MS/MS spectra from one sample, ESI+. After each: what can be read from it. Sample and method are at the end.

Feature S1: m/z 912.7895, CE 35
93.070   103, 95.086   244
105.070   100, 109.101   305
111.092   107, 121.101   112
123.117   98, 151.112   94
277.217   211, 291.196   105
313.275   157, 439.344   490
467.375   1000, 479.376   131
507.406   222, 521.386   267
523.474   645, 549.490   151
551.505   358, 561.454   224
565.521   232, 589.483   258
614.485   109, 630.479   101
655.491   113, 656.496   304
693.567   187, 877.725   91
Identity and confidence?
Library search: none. Formula: undetermined. Small ions: 151.112 C10H15O+, 123.117 C9H15+, 121.101 C9H13+, 111.092 C6H11N2+, 109.101 C8H13+, 105.070 C8H9+, 95.086 C7H11+, 93.070 C7H9+. The spectrum may be mixed. RT 564 s.

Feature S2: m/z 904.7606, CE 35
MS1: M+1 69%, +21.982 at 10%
93.070   103 C7H9+, 95.085   222 C7H11+
107.085   84 C8H11+, 109.101   130 C8H13+
119.085   68 C9H11+, 121.101   140 C9H13+
135.117   105 C10H15+, 149.132   69 C11H17+
151.112   94 C10H15O+, 259.206   135 C18H27O+
275.201   79 C18H27O2+, 277.217   188 C18H29O2+
279.232   74 C18H31O2+, 313.273   69 C19H37O3+
549.488   74 C35H65O4+, 573.487   76 C37H65O4+
575.503   395 C37H67O4+, 576.509   70
577.519   670 C37H69O4+, 587.469   148 C37H63O5+
588.470   62, 589.483   774 C37H65O5+
591.497   254 C37H67O5+, 593.511   83
603.535   60 C39H71O4+, 615.499   1000 C39H67O5+
617.513   152 C39H69O5+, 853.727   134
What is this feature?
Ion formula probably C55H102NO8+. RT 564 s.

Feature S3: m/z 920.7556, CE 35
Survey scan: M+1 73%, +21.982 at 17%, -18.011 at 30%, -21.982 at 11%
95.086   293 C7H11+, 107.086   107 C8H11+
109.101   236 C8H13+, 121.101   133 C9H13+
123.117   96 C9H15+, 133.101   101
135.117   114 C10H15+, 151.112   124 C10H15O+
259.206   105 C18H27O+, 275.201   363 C18H27O2+
291.196   100 C18H27O3+, 293.212   186 C18H29O3+
313.274   204 C19H37O3+, 339.291   150 C21H39O3+
493.390   240 C30H53O5+, 575.506   182 C37H67O4+
577.520   1000 C37H69O4+, 578.525   93
587.468   210 C37H63O5+, 589.483   174 C37H65O5+
603.535   115 C39H71O4+, 605.478   284 C37H65O6+
613.484   179, 615.498   129 C39H67O5+
631.494   363 C39H67O6+, 853.725   93
869.722   186, 887.733   99
Best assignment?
Likely formula C55H98O9 ([M+NH4]+, ion C55H102NO9+). This scan alone may not settle the call. RT 564 s.

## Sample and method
Source: Homo sapiens
MS platform: Obitrap ID-X Tribrid
Decomposition stage: Fresh
Material: tibial bone
Method: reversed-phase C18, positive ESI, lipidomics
Clinical group: deceased body donor
Time: 2-10 days (fresh, pre-placement)
Title: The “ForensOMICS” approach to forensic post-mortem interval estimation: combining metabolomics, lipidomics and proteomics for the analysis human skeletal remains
